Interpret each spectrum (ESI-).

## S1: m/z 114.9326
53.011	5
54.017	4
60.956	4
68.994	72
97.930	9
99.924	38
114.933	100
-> Likely inorganic or metal-containing ion. This scan alone may not settle the call. Retention 29.0 min. Energy setting: 21.5.

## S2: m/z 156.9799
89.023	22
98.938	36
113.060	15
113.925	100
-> Likely inorganic or metal-containing ion. The spectrum may be mixed. Retention 29.0 min. Energy setting: 21.5.

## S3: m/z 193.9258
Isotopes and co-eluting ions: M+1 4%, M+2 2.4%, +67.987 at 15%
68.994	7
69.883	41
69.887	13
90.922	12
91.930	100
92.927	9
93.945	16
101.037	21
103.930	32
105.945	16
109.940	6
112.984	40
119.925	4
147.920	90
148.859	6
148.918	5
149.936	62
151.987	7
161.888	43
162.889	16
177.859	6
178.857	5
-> Likely inorganic or metal-containing ion. Retention 29.0 min. Energy setting: 21.5.

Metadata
Species: Solanum lycopersicum
Acquired on: Thermo Q Exactive Plus Orbitrap
Preparation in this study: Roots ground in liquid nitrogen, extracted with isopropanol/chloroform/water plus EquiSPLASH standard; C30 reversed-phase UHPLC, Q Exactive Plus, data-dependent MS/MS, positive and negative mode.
Material: roots
Method: C30 reversed phase, negative mode
Strain: Moneymaker
Treatment: control (no waterlogging)
Extract: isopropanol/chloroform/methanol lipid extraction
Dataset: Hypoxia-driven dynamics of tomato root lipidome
